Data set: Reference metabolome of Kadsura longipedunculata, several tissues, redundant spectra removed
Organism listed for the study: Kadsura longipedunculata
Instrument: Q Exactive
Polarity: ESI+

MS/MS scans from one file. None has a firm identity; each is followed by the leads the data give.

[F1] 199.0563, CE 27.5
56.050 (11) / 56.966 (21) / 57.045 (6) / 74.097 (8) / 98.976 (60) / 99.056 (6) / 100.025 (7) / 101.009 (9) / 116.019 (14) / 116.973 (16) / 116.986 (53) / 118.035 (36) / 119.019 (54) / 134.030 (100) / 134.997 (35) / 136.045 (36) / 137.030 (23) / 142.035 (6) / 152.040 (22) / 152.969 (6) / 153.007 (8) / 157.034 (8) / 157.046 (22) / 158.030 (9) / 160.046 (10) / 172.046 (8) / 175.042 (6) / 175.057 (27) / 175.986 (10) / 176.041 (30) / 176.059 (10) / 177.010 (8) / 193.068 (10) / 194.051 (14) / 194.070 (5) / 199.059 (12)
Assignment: Neutral losses: C2H2O to 157.046. No formula scored well. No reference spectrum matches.

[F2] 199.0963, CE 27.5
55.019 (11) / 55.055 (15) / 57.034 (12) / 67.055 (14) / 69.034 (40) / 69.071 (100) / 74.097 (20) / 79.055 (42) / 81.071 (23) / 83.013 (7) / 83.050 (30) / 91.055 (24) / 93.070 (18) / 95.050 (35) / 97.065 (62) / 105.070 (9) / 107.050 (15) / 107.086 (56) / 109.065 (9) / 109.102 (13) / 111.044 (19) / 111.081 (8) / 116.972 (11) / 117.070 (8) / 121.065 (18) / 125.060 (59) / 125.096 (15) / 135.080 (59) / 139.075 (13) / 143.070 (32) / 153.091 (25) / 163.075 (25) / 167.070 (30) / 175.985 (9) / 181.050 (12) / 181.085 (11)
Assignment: C10H15O4+; most likely C10H14O4 as [M+H]+. No structure assigned.
Assigned peaks: 181.085 C10H13O3+ (loss of H2O); 167.070 C9H11O3+ (loss of CH4O); 163.075 C10H11O2+ (loss of 2 H2O); 153.091 C9H13O2+ (loss of CH2O2); 143.070 C7H11O3+ (loss of C3H4O); 139.075 C8H11O2+ (loss of C2H4O2); 135.080 C9H11O+ (loss of CH2O2 + H2O); 125.096 C8H13O+ (loss of C2H2O3); 125.060 C7H9O2+ (loss of C3H6O2); 121.065 C8H9O+ (loss of C2H6O3); 117.070 C9H9+ (loss of CH6O4); 111.081 C7H11O+ (loss of C3H4O3); 111.044 C6H7O2+ (loss of C4H8O2); 109.102 C8H13+ (loss of C2H2O4); 109.065 C7H9O+ (loss of C3H6O3); 107.086 C8H11+ (loss of C2H4O4); 107.050 C7H7O+ (loss of C3H8O3); 105.070 C8H9+ (loss of C2H6O4); 97.065 C6H9O+; 95.050 C6H7O+; 93.070 C7H9+; 91.055 C7H7+; 83.050 C5H7O+; 83.013 C4H3O2+; 81.071 C6H9+; 79.055 C6H7+; 69.071 C5H9+; 69.034 C4H5O+; 67.055 C5H7+; 57.034 C3H5O+; 55.055 C4H7+; 55.019 C3H3O+

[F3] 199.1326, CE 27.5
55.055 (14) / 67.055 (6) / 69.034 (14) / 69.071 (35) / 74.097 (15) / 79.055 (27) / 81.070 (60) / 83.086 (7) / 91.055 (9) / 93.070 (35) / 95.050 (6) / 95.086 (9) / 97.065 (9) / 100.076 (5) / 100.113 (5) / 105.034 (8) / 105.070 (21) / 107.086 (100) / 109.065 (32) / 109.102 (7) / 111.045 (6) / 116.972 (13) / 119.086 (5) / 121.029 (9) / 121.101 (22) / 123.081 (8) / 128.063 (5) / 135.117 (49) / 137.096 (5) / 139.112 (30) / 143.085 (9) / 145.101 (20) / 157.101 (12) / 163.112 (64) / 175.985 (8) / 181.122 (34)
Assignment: C11H19O3+; most likely C11H18O3 as [M+H]+. No structure assigned.
Assigned peaks: 181.122 C11H17O2+ (loss of H2O); 163.112 C11H15O+ (loss of 2 H2O); 145.101 C11H13+ (loss of 3 H2O); 139.112 C9H15O+ (loss of C2H4O2); 137.096 C9H13O+ (loss of C2H6O2); 135.117 C10H15+ (loss of CH2O2 + H2O); 123.081 C8H11O+ (loss of C3H8O2); 121.101 C9H13+ (loss of C2H6O3); 119.086 C9H11+ (loss of C2H8O3); 111.045 C6H7O2+ (loss of C5H12O); 109.102 C8H13+ (loss of C3H6O3); 109.065 C7H9O+ (loss of C4H10O2); 107.086 C8H11+ (loss of C3H8O3); 105.070 C8H9+ (loss of C3H10O3); 105.034 C7H5O+ (loss of C4H14O2); 97.065 C6H9O+; 95.086 C7H11+; 95.050 C6H7O+; 93.070 C7H9+; 91.055 C7H7+; 83.086 C6H11+; 81.070 C6H9+; 79.055 C6H7+; 69.071 C5H9+; 69.034 C4H5O+; 67.055 C5H7+; 55.055 C4H7+

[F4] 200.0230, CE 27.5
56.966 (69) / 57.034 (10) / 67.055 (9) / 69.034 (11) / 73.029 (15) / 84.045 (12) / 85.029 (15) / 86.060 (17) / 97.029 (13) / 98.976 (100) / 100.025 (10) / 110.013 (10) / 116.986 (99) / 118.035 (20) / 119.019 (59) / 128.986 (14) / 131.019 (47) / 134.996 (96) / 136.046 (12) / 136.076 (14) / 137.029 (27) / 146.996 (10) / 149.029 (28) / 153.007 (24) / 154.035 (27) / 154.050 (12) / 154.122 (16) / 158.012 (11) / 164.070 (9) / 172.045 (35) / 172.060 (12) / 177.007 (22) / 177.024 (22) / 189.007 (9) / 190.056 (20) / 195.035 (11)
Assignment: Probably not a sample metabolite as such: calcium adduct ion, CaC6H10NO4+.

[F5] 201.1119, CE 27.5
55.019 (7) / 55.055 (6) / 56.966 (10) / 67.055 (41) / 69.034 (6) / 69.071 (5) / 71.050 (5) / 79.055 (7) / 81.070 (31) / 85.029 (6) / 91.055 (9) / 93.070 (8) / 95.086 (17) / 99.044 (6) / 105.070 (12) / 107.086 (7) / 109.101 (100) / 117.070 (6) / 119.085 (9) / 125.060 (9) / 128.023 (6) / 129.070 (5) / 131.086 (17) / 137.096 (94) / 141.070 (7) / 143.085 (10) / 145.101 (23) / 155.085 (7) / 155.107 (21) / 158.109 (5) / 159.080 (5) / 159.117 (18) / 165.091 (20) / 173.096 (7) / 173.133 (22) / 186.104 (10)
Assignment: C10H17O4+; most likely C10H16O4 as [M+H]+. No structure assigned.
Assigned peaks: 165.091 C10H13O2+ (loss of 2 H2O); 155.107 C9H15O2+ (loss of CH2O2); 137.096 C9H13O+ (loss of CH2O2 + H2O); 129.070 C10H9+ (loss of H8O4); 125.060 C7H9O2+ (loss of C3H8O2); 119.085 C9H11+ (loss of CH6O4); 117.070 C9H9+ (loss of CH8O4); 109.101 C8H13+ (loss of C2H4O4); 107.086 C8H11+ (loss of C2H6O4); 105.070 C8H9+ (loss of C2H8O4); 99.044 C5H7O2+; 95.086 C7H11+; 93.070 C7H9+; 91.055 C7H7+; 85.029 C4H5O2+; 81.070 C6H9+; 79.055 C6H7+; 71.050 C4H7O+; 69.071 C5H9+; 69.034 C4H5O+; 67.055 C5H7+; 55.055 C4H7+; 55.019 C3H3O+

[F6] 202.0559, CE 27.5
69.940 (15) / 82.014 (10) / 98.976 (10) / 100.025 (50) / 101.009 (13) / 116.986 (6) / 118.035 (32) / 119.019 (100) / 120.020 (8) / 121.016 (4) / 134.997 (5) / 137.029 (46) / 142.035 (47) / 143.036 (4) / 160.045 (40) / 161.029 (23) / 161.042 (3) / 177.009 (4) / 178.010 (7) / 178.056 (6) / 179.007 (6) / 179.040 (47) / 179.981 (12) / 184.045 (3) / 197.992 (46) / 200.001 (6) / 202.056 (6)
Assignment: Neutral losses: C2H2O to 160.045, C2H4O2 to 142.035. No formula scored well. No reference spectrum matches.

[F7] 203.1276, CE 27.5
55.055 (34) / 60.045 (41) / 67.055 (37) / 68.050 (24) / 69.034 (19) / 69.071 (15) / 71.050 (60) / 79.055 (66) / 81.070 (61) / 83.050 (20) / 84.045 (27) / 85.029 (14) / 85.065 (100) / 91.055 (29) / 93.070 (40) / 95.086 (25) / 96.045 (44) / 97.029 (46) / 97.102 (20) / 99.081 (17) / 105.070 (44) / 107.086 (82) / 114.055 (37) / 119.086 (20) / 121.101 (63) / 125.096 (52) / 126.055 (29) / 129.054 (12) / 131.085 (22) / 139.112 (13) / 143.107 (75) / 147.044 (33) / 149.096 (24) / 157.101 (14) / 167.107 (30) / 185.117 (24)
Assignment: C10H19O4+; most likely C10H18O4 as [M+H]+. No structure assigned.
Assigned peaks: 185.117 C10H17O3+ (loss of H2O); 167.107 C10H15O2+ (loss of 2 H2O); 149.096 C10H13O+ (loss of 3 H2O); 143.107 C8H15O2+ (loss of C2H4O2); 139.112 C9H15O+ (loss of CH2O2 + H2O); 131.085 C10H11+ (loss of H8O4); 129.054 C6H9O3+ (loss of C4H10O); 125.096 C8H13O+ (loss of C2H6O3); 121.101 C9H13+ (loss of CH6O4); 119.086 C9H11+ (loss of CH8O4); 107.086 C8H11+ (loss of C2H8O4); 105.070 C8H9+ (loss of C2H10O4); 99.081 C6H11O+; 97.102 C7H13+; 97.029 C5H5O2+; 95.086 C7H11+; 93.070 C7H9+; 91.055 C7H7+; 85.065 C5H9O+; 85.029 C4H5O2+; 83.050 C5H7O+; 81.070 C6H9+; 79.055 C6H7+; 71.050 C4H7O+; 69.071 C5H9+; 69.034 C4H5O+; 67.055 C5H7+; 55.055 C4H7+

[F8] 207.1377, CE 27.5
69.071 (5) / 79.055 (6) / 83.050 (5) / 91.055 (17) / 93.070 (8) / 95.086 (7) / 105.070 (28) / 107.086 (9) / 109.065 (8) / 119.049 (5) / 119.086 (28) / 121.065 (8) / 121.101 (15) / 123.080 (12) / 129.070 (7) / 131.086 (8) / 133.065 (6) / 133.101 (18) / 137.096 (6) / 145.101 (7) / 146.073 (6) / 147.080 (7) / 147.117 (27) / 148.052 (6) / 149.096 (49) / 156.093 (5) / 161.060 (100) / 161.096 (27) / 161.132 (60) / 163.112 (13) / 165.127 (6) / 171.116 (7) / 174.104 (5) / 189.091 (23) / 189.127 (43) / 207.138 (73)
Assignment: Composition C13H19O2+; not identified further.
Assigned peaks: 207.138 C13H19O2+ (precursor); 189.127 C13H17O+ (loss of H2O); 171.116 C13H15+ (loss of 2 H2O); 165.127 C11H17O+ (loss of C2H2O); 163.112 C11H15O+ (loss of C2H4O); 161.132 C12H17+ (loss of CH2O2); 161.096 C11H13O+ (loss of C2H6O); 149.096 C10H13O+ (loss of C3H6O); 147.117 C11H15+ (loss of C2H4O2); 147.080 C10H11O+ (loss of C3H8O); 145.101 C11H13+ (loss of C2H6O2); 137.096 C9H13O+ (loss of C4H6O); 133.101 C10H13+ (loss of C3H6O2); 133.065 C9H9O+ (loss of C4H10O); 131.086 C10H11+ (loss of C3H8O2); 129.070 C10H9+ (loss of C3H10O2); 123.080 C8H11O+ (loss of C5H8O); 121.101 C9H13+ (loss of C4H6O2); 121.065 C8H9O+ (loss of C5H10O); 119.086 C9H11+ (loss of C4H8O2); 119.049 C8H7O+ (loss of C5H12O); 109.065 C7H9O+ (loss of C6H10O); 107.086 C8H11+; 105.070 C8H9+; 95.086 C7H11+; 93.070 C7H9+; 91.055 C7H7+; 83.050 C5H7O+; 79.055 C6H7+; 69.071 C5H9+

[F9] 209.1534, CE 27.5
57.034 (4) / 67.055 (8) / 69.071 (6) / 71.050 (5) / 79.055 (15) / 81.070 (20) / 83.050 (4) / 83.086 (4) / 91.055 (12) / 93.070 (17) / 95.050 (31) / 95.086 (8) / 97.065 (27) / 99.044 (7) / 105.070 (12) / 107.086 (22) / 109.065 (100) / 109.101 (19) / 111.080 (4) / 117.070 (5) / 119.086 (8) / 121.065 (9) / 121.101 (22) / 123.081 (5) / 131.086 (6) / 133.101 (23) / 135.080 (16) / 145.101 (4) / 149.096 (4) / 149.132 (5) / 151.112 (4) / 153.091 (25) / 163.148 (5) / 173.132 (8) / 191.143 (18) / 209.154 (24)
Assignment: Ion formula probably C13H21O2+. The call may need more than this one scan.
Assigned peaks: 209.154 C13H21O2+ (precursor); 191.143 C13H19O+ (loss of H2O); 173.132 C13H17+ (loss of 2 H2O); 163.148 C12H19+ (loss of CH2O2); 153.091 C9H13O2+ (loss of C4H8); 151.112 C10H15O+ (loss of C3H6O); 149.132 C11H17+ (loss of C2H4O2); 149.096 C10H13O+ (loss of C3H8O); 145.101 C11H13+ (loss of C2H8O2); 135.080 C9H11O+ (loss of C4H10O); 133.101 C10H13+ (loss of C3H8O2); 131.086 C10H11+ (loss of C3H10O2); 123.081 C8H11O+ (loss of C5H10O); 121.101 C9H13+ (loss of C4H8O2); 121.065 C8H9O+ (loss of C5H12O); 119.086 C9H11+ (loss of C4H10O2); 111.080 C7H11O+ (loss of C6H10O); 109.101 C8H13+; 109.065 C7H9O+; 107.086 C8H11+; 105.070 C8H9+; 99.044 C5H7O2+; 97.065 C6H9O+; 95.086 C7H11+; 95.050 C6H7O+; 93.070 C7H9+; 91.055 C7H7+; 83.086 C6H11+; 83.050 C5H7O+; 81.070 C6H9+; 79.055 C6H7+; 71.050 C4H7O+; 69.071 C5H9+; 67.055 C5H7+; 57.034 C3H5O+

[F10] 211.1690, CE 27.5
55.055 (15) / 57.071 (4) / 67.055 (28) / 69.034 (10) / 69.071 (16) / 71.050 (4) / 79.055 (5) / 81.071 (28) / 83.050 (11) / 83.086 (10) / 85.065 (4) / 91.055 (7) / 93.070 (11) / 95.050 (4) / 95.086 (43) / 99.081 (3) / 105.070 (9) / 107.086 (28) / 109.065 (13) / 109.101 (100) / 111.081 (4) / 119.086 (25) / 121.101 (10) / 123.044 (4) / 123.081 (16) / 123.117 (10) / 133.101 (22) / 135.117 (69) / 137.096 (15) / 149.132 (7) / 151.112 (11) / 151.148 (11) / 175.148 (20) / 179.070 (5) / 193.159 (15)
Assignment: C13H23O2+; most likely C13H22O2 as [M+H]+. No structure assigned.
Assigned peaks: 193.159 C13H21O+ (loss of H2O); 175.148 C13H19+ (loss of 2 H2O); 151.148 C11H19+ (loss of C2H4O2); 151.112 C10H15O+ (loss of C3H8O); 149.132 C11H17+ (loss of C2H6O2); 137.096 C9H13O+ (loss of C4H10O); 135.117 C10H15+ (loss of C3H8O2); 133.101 C10H13+ (loss of C3H10O2); 123.117 C9H15+ (loss of C4H8O2); 123.081 C8H11O+ (loss of C5H12O); 121.101 C9H13+ (loss of C4H10O2); 111.081 C7H11O+; 109.101 C8H13+; 109.065 C7H9O+; 107.086 C8H11+; 105.070 C8H9+; 95.086 C7H11+; 93.070 C7H9+; 91.055 C7H7+; 83.086 C6H11+; 83.050 C5H7O+; 81.071 C6H9+; 79.055 C6H7+; 69.071 C5H9+; 69.034 C4H5O+; 67.055 C5H7+; 57.071 C4H9+; 55.055 C4H7+

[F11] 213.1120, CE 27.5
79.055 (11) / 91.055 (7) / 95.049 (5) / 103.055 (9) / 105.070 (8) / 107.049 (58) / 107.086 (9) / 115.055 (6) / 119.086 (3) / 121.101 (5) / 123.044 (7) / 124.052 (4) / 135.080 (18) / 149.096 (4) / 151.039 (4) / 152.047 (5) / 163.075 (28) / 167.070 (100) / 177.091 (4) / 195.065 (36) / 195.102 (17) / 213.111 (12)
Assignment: Tentatively 4-(3-hydroxypropyl)-2,6-dimethoxyphenol, COc1cc(CCCO)cc(OC)c1O (C11H16O4, [M+H]+).
Ranked candidates for C11H16O4 [M+H]+: 4-(3-hydroxypropyl)-2,6-dimethoxyphenol, COc1cc(CCCO)cc(OC)c1O 64%; not listed 36%
Assigned peaks: 213.111 C11H17O4+ (precursor); 195.102 C11H15O3+ (loss of H2O); 167.070 C9H11O3+ (loss of C2H6O); 163.075 C10H11O2+ (loss of CH6O2); 151.039 C8H7O3+ (loss of C3H10O); 135.080 C9H11O+ (loss of C2H6O3); 123.044 C7H7O2+ (loss of C4H10O2); 121.101 C9H13+ (loss of C2H4O4); 115.055 C9H7+ (loss of C2H10O4); 107.086 C8H11+; 107.049 C7H7O+; 105.070 C8H9+; 103.055 C8H7+; 95.049 C6H7O+; 91.055 C7H7+; 79.055 C6H7+

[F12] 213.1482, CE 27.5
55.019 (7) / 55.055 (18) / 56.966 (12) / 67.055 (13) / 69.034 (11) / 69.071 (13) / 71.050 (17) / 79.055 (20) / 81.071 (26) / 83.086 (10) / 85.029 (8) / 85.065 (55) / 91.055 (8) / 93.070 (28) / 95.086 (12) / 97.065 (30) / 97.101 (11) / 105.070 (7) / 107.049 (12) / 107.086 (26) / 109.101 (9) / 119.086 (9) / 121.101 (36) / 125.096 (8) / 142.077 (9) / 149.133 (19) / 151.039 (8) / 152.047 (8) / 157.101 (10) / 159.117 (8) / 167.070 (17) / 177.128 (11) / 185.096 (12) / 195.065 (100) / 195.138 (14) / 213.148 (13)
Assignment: C12H21O3+; most likely C12H20O3 as [M+H]+. No structure assigned.
Assigned peaks: 213.148 C12H21O3+ (precursor); 195.138 C12H19O2+ (loss of H2O); 177.128 C12H17O+ (loss of 2 H2O); 159.117 C12H15+ (loss of 3 H2O); 149.133 C11H17+ (loss of CH2O2 + H2O); 125.096 C8H13O+ (loss of C4H8O2); 121.101 C9H13+ (loss of C3H8O3); 119.086 C9H11+ (loss of C3H10O3); 109.101 C8H13+; 107.086 C8H11+; 107.049 C7H7O+; 105.070 C8H9+; 97.101 C7H13+; 97.065 C6H9O+; 95.086 C7H11+; 93.070 C7H9+; 91.055 C7H7+; 85.065 C5H9O+; 85.029 C4H5O2+; 83.086 C6H11+; 81.071 C6H9+; 79.055 C6H7+; 71.050 C4H7O+; 69.071 C5H9+; 69.034 C4H5O+; 67.055 C5H7+; 55.055 C4H7+; 55.019 C3H3O+

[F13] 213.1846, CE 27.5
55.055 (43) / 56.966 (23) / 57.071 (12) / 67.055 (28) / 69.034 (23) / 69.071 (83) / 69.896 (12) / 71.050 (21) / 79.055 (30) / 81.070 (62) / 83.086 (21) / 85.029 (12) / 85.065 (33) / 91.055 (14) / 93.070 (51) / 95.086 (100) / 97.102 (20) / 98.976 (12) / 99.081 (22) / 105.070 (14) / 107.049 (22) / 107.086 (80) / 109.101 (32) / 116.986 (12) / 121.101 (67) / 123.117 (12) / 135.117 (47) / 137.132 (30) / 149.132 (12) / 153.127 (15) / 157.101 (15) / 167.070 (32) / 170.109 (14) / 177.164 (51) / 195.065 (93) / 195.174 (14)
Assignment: C13H25O2+; most likely C13H24O2 as [M+H]+. No structure assigned.
Assigned peaks: 195.174 C13H23O+ (loss of H2O); 177.164 C13H21+ (loss of 2 H2O); 153.127 C10H17O+ (loss of C3H8O); 149.132 C11H17+ (loss of C2H8O2); 137.132 C10H17+ (loss of C3H8O2); 135.117 C10H15+ (loss of C3H10O2); 123.117 C9H15+ (loss of C4H10O2); 109.101 C8H13+; 107.086 C8H11+; 105.070 C8H9+; 99.081 C6H11O+; 97.102 C7H13+; 95.086 C7H11+; 93.070 C7H9+; 91.055 C7H7+; 85.065 C5H9O+; 85.029 C4H5O2+; 83.086 C6H11+; 81.070 C6H9+; 79.055 C6H7+; 71.050 C4H7O+; 69.071 C5H9+; 69.034 C4H5O+; 67.055 C5H7+; 57.071 C4H9+; 55.055 C4H7+

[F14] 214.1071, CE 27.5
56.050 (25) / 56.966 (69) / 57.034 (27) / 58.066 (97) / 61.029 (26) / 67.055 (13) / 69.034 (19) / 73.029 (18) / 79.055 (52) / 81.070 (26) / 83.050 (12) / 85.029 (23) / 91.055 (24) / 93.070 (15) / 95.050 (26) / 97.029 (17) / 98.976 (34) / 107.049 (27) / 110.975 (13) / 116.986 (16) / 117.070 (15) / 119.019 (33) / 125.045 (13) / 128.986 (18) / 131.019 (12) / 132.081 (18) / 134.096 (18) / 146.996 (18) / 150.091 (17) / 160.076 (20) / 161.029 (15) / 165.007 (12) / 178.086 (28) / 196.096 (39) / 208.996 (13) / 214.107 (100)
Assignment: C10H16NO4+; most likely C10H15NO4 as [M+H]+. No structure assigned.
Assigned peaks: 214.107 C10H16NO4+ (precursor); 196.096 C10H14NO3+ (loss of H2O); 178.086 C10H12NO2+ (loss of 2 H2O); 160.076 C10H10NO+ (loss of 3 H2O); 150.091 C9H12NO+ (loss of CH2O2 + H2O); 134.096 C9H12N+ (loss of CH4O4); 132.081 C9H10N+ (loss of CH6O4); 117.070 C9H9+ (loss of CH7NO4); 107.049 C7H7O+; 97.029 C5H5O2+; 95.050 C6H7O+; 93.070 C7H9+; 91.055 C7H7+; 85.029 C4H5O2+; 83.050 C5H7O+; 81.070 C6H9+; 79.055 C6H7+; 73.029 C3H5O2+; 69.034 C4H5O+; 67.055 C5H7+; 61.029 C2H5O2+; 58.066 C3H8N+; 57.034 C3H5O+; 56.050 C3H6N+

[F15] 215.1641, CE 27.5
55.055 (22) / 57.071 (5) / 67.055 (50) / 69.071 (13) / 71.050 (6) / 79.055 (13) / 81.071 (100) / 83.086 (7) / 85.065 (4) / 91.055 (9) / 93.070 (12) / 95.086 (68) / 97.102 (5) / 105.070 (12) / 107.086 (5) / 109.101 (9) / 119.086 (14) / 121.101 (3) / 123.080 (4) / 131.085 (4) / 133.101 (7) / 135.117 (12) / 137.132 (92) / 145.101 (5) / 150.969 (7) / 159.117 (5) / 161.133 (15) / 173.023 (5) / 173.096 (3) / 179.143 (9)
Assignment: C12H23O3+; most likely C12H22O3 as [M+H]+. No structure assigned.
Assigned peaks: 179.143 C12H19O+ (loss of 2 H2O); 161.133 C12H17+ (loss of 3 H2O); 145.101 C11H13+ (loss of CH10O3); 137.132 C10H17+ (loss of C2H6O3); 135.117 C10H15+ (loss of C2H8O3); 133.101 C10H13+ (loss of C2H10O3); 119.086 C9H11+ (loss of C3H12O3); 109.101 C8H13+; 107.086 C8H11+; 105.070 C8H9+; 97.102 C7H13+; 95.086 C7H11+; 93.070 C7H9+; 91.055 C7H7+; 83.086 C6H11+; 81.071 C6H9+; 79.055 C6H7+; 71.050 C4H7O+; 69.071 C5H9+; 67.055 C5H7+; 57.071 C4H9+; 55.055 C4H7+

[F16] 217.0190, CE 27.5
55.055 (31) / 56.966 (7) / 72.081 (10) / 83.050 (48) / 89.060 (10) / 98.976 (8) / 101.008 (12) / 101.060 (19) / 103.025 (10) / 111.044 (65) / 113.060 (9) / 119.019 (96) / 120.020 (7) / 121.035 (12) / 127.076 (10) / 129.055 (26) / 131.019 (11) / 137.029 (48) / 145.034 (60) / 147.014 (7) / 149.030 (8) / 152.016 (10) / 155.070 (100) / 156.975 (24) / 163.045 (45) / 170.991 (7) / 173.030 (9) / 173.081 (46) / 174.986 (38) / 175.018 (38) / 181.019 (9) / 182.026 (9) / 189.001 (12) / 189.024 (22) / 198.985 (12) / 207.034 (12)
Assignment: Neutral losses: CO to 189.024, C3H2O3 to 131.019. Low-mass fragments fit 83.050 C5H7O+. No formula scored well. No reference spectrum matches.
